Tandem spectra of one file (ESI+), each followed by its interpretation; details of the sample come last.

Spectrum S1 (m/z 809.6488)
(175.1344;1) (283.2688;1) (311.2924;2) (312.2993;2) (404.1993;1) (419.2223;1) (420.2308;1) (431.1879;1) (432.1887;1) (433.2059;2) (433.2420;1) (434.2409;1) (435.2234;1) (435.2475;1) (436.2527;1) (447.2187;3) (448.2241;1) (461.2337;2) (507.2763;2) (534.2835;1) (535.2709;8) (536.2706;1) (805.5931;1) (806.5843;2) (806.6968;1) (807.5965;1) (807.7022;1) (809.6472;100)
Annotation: Tentative composition C46H90NaO9+. This ion alone may not settle the call. It comes off at 9.3 min.

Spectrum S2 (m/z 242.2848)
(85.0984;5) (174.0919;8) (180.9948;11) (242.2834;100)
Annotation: Tentative composition C16H36N+. A better scan would help confirm this. It comes off at 9.4 min.

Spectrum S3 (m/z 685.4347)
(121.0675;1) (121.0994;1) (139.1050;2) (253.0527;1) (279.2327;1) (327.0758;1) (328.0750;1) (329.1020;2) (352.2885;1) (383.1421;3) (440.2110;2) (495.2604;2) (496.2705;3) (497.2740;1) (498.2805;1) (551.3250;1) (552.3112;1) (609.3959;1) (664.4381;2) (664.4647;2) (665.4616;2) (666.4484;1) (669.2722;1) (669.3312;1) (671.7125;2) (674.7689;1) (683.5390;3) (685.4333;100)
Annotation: Tentative composition C42H63NaO4P+. This ion alone may not settle the call. It comes off at 9.8 min.

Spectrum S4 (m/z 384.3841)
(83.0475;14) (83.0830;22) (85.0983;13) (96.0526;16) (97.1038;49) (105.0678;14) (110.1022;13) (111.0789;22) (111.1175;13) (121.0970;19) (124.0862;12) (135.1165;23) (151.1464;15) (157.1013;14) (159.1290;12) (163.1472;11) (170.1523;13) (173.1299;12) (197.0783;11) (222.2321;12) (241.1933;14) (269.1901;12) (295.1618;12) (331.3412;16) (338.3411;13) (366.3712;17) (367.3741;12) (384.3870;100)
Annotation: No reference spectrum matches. No formula scored well. Mass differences fit H2O to 366.3712, C2H6O to 338.3411. Fragments with one fitting formula: 135.1165 C10H15+, 121.0970 C4H13N2O2+. It comes off at 8.6 min.

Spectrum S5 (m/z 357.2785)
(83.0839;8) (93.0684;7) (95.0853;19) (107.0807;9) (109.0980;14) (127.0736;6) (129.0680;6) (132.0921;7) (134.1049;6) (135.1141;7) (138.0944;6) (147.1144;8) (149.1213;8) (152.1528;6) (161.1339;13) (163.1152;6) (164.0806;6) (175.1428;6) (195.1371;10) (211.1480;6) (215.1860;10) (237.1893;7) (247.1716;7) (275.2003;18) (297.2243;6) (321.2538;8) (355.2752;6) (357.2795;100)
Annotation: Tentative composition C24H37O2+. It comes off at 9.3 min.

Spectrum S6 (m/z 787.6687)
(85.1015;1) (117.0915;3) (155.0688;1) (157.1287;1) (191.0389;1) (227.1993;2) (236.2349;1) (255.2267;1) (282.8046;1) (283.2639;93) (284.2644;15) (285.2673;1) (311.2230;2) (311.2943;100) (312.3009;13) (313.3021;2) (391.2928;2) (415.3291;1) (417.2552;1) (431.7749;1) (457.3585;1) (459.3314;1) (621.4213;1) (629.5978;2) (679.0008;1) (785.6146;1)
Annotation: [M+H]+ of C46H90O9; a weak lead is CCCCCCCCCCCCCCCCCC(=O)OCCOCCOCCOCCOCCOCCOC(=O)CCCCCCCCCCCCCCC or something close to it. It comes off at 9.4 min.
Annotated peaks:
m/z 311.2943 C20H39O2+
Ranked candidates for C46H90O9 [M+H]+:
CCCCCCCCCCCCCCCCCC(=O)OCCOCCOCCOCCOCCOCCOC(=O)CCCCCCCCCCCCCCC: 65%
something else: 35%

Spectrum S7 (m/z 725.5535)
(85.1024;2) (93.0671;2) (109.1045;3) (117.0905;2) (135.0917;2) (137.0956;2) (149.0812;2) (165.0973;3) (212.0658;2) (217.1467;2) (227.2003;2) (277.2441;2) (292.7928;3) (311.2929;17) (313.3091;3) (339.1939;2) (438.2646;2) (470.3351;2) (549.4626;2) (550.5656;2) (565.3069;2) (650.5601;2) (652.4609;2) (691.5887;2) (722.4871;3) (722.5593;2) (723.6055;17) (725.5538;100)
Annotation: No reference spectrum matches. No formula scored well. Fragments with one fitting formula: 137.0956 C9H13O+, 135.0917 C8H11N2+, 117.0905 C6H13O2+. It comes off at 9.6 min.

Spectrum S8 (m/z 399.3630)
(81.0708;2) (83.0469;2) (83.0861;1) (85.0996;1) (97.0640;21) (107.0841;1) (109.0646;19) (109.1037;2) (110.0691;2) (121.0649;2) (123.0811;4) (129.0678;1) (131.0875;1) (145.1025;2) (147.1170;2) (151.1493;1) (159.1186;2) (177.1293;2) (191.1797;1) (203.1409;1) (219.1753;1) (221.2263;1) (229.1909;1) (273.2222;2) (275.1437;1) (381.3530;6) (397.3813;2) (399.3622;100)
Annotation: Ion formula C28H47O+; adduct and structure open. Likely class: Steroids and steroid derivatives. A better scan would help confirm this. It comes off at 9.2 min.
Annotated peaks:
m/z 399.3622 precursor
m/z 221.2263 C16H29+
m/z 191.1797 C14H23+
m/z 147.1170 C11H15+
m/z 123.0811 C8H11O+
m/z 121.0649 C8H9O+
m/z 109.0646 C7H9O+
m/z 97.0640 C6H9O+
m/z 83.0861 C6H11+
Ranked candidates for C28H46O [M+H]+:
CCC(C)CCCC(C)C1CCC2C3CCC4=CC(=O)CCC4(C)C3CCC12C: 19%
campest-4-en-3-one, CC(C)C(C)CCC(C)C1CCC2C3CCC4=CC(=O)CCC4(C)C3CCC12C: 9%
CC(C)CCCC(C)C1CCC2C3C(C)CC4=CC(=O)CCC4(C)C3CCC12C: 5%
CCC(CCCC(C)C)C1CCC2C3CCC4=CC(=O)CCC4(C)C3CCC12C: 4%
CCC(CCCC1CCC2C3CCC4=CC(=O)CCC4(C)C3CCC12C)C(C)C: 3%
something else: 60%

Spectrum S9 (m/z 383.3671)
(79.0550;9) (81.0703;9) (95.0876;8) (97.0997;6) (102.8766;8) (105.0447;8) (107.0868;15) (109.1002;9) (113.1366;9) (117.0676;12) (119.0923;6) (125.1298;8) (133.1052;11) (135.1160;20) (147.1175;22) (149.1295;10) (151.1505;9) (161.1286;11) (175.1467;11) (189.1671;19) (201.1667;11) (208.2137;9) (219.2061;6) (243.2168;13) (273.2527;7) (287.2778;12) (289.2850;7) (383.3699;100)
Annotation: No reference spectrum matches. No formula scored well. Fragments with one fitting formula: 105.0447 C6H5N2+. It comes off at 9.5 min.

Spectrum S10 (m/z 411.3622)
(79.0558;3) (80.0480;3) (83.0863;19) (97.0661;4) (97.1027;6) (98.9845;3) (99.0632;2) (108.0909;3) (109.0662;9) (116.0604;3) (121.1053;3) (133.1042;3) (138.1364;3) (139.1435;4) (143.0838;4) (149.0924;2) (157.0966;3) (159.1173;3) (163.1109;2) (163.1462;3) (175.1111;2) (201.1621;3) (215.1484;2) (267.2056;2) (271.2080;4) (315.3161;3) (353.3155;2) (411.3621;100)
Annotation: Tentative composition C29H47O+. A better scan would help confirm this. It comes off at 9.3 min.

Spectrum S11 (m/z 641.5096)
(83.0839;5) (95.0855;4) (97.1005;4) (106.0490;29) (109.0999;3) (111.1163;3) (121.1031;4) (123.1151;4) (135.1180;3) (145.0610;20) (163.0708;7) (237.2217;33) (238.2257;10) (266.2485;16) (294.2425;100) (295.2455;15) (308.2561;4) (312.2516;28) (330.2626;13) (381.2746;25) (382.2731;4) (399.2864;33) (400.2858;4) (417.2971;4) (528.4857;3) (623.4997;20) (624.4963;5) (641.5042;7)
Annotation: Likely formula C36H68N2O7 ([M+H]+, ion C36H69N2O7+). Likely class: Carboxylic acids and derivatives. It comes off at 8.8 min.
Annotated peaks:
m/z 641.5042 precursor
m/z 623.4997 C36H67N2O6+ (loss of H2O)
m/z 381.2746 C21H37N2O4+
m/z 330.2626 C18H36NO4+
m/z 312.2516 C18H34NO3+
m/z 294.2425 C18H32NO2+
m/z 163.0708 C5H11N2O4+
m/z 145.0610 C5H9N2O3+
m/z 106.0490 C3H8NO3+
m/z 97.1005 C7H13+
m/z 95.0855 C7H11+
Ranked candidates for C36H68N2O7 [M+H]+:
Topostin D (D640), CCCCCCCCCCCCCC(CC(=O)NCC(=O)NC(CO)C(=O)O)OC(=O)CCCCCCCCCCCC(C)C: 14%
CC(C)CCCCCCCCCCCC(=O)OC(CCCCCCCCCCC(C)C)CC(=O)NCC(=O)NC(CO)C(=O)O: 14%
NAGlySer 15:0/16:0, CCCCCCCCCCCCCCC(=O)OC(CCCCCCCC)CCCCCCC(=O)NCC(=O)NC(CO)C(=O)O: 4%
something else: 68%

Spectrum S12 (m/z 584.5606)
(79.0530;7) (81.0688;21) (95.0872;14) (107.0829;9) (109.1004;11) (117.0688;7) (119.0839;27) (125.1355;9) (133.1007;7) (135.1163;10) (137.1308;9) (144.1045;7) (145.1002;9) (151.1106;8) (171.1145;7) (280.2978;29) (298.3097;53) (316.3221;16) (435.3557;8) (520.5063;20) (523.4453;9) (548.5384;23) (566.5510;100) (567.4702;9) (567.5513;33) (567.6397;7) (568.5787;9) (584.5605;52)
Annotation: Tentative composition C36H74NO4+. It comes off at 9.5 min.
Annotated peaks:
m/z 584.5605 precursor
m/z 566.5510 C36H72NO3+ (loss of H2O)
m/z 548.5384 C36H70NO2+ (loss of 2 H2O)
m/z 520.5063 C34H66NO2+ (loss of C2H8O2)
m/z 298.3097 C19H40NO+
m/z 151.1106 C10H15O+
m/z 145.1002 C11H13+
m/z 135.1163 C10H15+
m/z 133.1007 C10H13+
m/z 117.0688 C9H9+
m/z 109.1004 C8H13+
m/z 81.0688 C6H9+

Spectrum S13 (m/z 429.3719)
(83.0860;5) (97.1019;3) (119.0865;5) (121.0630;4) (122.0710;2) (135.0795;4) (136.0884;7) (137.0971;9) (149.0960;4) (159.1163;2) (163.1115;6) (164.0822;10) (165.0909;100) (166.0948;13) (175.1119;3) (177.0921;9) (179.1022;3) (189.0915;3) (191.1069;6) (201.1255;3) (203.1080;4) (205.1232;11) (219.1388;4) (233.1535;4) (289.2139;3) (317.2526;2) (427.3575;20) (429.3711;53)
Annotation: Tentative composition C29H49O2+. It comes off at 8.9 min.
Annotated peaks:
m/z 429.3711 precursor
m/z 233.1535 C15H21O2+
m/z 191.1069 C12H15O2+
m/z 165.0909 C10H13O2+
m/z 164.0822 C10H12O2+•
m/z 163.1115 C11H15O+
m/z 149.0960 C10H13O+
m/z 83.0860 C6H11+

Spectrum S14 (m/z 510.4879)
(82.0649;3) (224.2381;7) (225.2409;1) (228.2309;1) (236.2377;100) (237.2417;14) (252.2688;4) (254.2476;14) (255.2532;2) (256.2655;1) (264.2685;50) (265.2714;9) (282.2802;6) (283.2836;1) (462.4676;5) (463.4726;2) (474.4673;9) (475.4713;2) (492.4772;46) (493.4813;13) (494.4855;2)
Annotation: Tentatively the lipid Cer 32:1;O2 (C32H63NO3, [M+H]+). It comes off at 8.9 min.
Annotated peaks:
m/z 492.4772 C32H62NO2+ (loss of H2O)
m/z 264.2685 C18H34N+
m/z 254.2476 C16H32NO+
m/z 252.2688 C17H34N+
m/z 236.2377 C16H30N+

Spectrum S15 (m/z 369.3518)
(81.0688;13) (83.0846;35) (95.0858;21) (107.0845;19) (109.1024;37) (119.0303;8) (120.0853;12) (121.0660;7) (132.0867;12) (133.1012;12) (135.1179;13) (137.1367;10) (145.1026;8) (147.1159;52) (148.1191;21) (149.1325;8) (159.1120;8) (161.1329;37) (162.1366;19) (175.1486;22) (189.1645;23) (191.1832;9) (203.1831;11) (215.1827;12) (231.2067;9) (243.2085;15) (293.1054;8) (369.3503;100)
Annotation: Ion formula C27H45+; adduct and structure open. May be an in-source fragment. It comes off at 9.3 min.

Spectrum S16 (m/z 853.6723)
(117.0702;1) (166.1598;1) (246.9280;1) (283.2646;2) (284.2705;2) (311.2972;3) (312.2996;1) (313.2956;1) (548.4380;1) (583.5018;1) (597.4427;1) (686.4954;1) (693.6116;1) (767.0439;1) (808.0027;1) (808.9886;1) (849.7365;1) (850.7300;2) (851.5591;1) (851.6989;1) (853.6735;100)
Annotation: Tentative composition C48H94NaO10+. This ion alone may not settle the call. It comes off at 9.3 min.

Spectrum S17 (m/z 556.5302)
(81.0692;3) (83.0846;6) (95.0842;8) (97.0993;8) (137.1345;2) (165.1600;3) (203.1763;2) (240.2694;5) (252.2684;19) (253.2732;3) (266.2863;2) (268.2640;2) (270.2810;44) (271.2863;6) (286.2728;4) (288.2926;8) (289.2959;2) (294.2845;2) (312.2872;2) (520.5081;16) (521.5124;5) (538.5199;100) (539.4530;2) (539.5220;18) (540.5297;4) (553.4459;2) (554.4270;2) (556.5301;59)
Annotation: Ion formula C34H70NO4+; adduct and structure open. A better scan would help confirm this. It comes off at 8.9 min.

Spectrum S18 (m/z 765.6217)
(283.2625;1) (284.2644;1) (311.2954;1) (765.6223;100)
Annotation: Tentative composition C44H86NaO8+. This ion alone may not settle the call. It comes off at 9.6 min.

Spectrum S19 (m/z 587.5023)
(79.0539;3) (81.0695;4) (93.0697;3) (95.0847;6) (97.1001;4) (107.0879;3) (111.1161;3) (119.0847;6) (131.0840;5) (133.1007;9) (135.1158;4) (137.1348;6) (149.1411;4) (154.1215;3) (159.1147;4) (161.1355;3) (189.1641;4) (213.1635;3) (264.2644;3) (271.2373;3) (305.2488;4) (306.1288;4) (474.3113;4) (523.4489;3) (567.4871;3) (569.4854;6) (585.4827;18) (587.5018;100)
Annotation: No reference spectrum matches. No formula scored well. Fragments with one fitting formula: 133.1007 C10H13+, 93.0697 C7H9+, 81.0695 C6H9+, 79.0539 C6H7+. It comes off at 9.3 min.

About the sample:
Organism or sample type: Homo sapiens
MS platform: maXis
Preparation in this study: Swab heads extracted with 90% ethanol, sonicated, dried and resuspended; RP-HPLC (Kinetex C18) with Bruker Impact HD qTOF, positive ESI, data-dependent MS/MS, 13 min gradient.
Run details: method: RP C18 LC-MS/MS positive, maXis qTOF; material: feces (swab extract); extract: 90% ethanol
Dataset: AMG 500 antibiotics 09222016
